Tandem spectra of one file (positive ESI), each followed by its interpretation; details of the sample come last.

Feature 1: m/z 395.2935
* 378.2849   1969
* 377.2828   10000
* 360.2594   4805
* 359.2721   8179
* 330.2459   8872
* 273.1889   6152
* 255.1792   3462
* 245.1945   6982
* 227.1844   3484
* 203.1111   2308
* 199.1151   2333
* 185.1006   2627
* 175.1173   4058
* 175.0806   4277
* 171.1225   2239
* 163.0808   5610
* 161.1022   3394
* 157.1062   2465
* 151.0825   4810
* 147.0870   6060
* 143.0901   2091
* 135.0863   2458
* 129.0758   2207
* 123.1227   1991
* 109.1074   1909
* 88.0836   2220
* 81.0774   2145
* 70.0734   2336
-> Ion formula probably C22H39N2O4+. A better scan would help confirm this. Much of the strong signal is not assigned to this ion. RT 297 s.

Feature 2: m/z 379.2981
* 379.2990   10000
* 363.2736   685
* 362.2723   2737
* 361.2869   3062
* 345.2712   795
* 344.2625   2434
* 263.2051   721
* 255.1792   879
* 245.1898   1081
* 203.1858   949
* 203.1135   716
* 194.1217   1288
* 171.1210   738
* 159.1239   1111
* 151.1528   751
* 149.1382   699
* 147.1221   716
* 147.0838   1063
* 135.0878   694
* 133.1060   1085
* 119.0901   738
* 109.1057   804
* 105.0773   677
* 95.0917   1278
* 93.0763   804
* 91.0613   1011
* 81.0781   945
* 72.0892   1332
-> Ion formula probably C22H39N2O3+. RT 297 s.

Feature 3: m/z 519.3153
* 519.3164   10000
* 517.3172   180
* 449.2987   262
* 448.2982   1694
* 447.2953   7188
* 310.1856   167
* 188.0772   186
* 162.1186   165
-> Likely formula C24H48O10 ([M+Na]+, ion C24H48NaO10+). Likely class: Carboxylic acids and derivatives. A better scan would help confirm this. Confidence 0.79. RT 306 s.
Possible structures for C24H48O10 [M+Na]+ (probability): CC(O)COC(C)COC(C)COC(C)COC(C)COC(C)COC(C)COCCC(=O)O 0.16; CC(O)COC(C)COC(C)COC(C)COC(C)COC(C)COC(C)COC(C)C(=O)O (in silico) 0.03; something else 0.81

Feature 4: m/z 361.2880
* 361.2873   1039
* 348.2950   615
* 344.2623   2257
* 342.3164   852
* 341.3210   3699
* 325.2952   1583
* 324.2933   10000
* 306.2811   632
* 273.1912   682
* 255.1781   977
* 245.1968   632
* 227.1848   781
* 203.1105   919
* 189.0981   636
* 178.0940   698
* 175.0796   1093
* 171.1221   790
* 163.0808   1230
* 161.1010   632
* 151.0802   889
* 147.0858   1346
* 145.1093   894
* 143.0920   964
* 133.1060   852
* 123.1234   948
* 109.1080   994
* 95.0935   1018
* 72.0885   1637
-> Ion formula probably C22H37N2O2+. A better scan would help confirm this. Much of the strong signal is not assigned to this ion. RT 307 s.

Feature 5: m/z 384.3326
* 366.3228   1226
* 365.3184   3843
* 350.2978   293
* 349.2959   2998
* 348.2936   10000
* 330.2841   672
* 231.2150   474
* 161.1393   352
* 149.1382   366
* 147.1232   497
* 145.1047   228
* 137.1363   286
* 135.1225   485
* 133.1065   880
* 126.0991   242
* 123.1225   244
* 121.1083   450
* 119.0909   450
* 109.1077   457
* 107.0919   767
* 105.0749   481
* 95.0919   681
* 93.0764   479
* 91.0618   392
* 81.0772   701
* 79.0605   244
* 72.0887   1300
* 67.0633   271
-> No annotation. RT 307 s.

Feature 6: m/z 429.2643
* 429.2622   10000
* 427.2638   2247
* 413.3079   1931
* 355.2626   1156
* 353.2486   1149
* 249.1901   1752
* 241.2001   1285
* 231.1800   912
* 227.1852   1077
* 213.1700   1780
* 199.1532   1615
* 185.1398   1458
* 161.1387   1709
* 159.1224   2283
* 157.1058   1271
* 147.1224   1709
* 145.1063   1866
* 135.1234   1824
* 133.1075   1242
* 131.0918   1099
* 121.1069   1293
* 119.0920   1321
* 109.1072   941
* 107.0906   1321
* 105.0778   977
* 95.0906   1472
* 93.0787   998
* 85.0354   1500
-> Ion formula probably C24H38NaO5+. Much of the strong signal is not assigned to this ion. RT 307 s.

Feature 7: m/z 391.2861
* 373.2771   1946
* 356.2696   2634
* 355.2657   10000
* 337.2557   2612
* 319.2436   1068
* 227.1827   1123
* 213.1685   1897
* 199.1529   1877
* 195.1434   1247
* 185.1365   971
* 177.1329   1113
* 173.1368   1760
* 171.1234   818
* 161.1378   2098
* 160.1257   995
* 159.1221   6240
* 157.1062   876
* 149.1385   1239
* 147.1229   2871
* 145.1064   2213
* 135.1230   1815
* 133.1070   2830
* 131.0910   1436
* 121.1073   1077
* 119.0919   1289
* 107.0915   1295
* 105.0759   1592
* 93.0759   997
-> The ion is C24H39O4+. A better scan would help confirm this. Much of the strong signal is not assigned to this ion. RT 310 s.

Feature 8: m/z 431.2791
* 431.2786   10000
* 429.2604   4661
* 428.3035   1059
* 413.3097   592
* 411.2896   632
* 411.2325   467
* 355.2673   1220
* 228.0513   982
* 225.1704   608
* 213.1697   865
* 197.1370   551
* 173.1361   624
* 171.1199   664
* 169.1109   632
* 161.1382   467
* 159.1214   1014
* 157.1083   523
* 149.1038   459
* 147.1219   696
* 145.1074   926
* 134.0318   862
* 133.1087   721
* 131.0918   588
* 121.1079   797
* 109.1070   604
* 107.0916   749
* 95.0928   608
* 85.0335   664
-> The ion is C24H40NaO5+. A better scan would help confirm this. RT 312 s.

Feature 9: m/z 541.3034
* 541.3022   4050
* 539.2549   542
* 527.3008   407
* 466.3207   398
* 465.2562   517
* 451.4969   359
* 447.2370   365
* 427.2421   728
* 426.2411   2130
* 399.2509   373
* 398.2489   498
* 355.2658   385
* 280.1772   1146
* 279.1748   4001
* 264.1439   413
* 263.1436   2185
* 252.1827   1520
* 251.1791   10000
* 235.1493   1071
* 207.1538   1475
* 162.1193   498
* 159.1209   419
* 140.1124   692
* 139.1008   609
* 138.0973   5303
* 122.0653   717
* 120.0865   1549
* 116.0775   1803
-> Ion formula probably C29H41N4O6+. Confidence 0.74. RT 312 s.
Peak formulas, by exact mass: 541.3022 C29H41N4O6+ precursor; 465.2562 C26H33N4O4+ loss of C3H8O2; 426.2411 C24H32N3O4+; 279.1748 C20H23O+; 263.1436 C19H19O+; 235.1493 C18H19+

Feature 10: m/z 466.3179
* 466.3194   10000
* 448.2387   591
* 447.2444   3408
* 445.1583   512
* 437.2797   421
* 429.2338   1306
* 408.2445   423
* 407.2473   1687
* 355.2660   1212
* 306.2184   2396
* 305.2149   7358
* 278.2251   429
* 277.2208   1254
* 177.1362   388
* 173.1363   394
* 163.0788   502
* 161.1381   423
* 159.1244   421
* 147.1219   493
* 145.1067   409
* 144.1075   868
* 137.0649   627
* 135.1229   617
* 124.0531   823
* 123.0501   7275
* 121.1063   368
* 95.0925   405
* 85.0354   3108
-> The ion is C26H44NO6+. RT 315 s.

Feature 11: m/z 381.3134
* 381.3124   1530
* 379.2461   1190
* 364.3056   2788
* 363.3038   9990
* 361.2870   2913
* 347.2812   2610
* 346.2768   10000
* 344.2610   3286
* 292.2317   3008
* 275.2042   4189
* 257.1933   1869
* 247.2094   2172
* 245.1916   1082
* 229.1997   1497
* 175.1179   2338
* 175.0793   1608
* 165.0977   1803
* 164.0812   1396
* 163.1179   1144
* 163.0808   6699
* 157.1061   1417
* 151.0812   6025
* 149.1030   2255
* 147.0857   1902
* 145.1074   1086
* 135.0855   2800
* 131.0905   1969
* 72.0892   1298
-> Ion formula probably C22H41N2O3+. Much of the strong signal is not assigned to this ion. RT 317 s.

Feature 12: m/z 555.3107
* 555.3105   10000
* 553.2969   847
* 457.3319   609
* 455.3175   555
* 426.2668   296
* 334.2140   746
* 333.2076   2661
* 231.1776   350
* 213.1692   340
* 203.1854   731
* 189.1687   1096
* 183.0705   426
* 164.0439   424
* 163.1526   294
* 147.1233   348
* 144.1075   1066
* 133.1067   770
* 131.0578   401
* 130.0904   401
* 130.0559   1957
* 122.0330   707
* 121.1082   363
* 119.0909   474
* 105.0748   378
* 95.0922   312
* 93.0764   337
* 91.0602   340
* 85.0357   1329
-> Neutral losses: H3PO4 to 457.3319, C5H7NO3 to 426.2668. RT 319 s.

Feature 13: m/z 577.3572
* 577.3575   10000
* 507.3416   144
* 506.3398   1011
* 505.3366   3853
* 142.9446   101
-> Likely formula C27H54O11 ([M+Na]+, ion C27H54NaO11+). Likely class: Organooxygen compounds. This ion alone may not settle the call. Confidence 0.83. RT 328 s.

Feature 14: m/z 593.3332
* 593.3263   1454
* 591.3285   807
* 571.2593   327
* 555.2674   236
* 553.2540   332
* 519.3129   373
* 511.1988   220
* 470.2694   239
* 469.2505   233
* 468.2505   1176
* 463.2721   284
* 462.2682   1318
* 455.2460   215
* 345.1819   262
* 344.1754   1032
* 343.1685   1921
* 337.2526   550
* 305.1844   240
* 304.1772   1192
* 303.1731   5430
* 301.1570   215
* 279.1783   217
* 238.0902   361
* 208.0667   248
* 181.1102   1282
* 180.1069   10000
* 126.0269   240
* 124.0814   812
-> The ion is C33H45N4O6+. RT 328 s.

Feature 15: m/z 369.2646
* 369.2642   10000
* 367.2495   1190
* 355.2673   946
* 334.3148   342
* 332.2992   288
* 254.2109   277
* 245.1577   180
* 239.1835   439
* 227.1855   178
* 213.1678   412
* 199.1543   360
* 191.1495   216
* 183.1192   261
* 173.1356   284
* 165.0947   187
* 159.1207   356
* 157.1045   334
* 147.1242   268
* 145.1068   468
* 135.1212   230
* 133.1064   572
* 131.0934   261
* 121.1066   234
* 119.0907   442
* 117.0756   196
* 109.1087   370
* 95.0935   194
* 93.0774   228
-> Ion formula probably C21H37O5+. This ion alone may not settle the call. RT 331 s.

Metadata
Organism or sample type: Mus musculus
Instrument: impact
Latitude and longitude as deposited: 32.84 N, 117.26 W
Health: Chagas disease (infected)
Infection phase: post
Method: LC-MS C18 positive ESI, maXis Impact
Treatment: Trypanosoma cruzi infection (CL+Luc)
Time: day 14 post-infection
Extract: 50% methanol
Material: feces
Keywords: Chagas, fecal, Trypanosoma cruzi
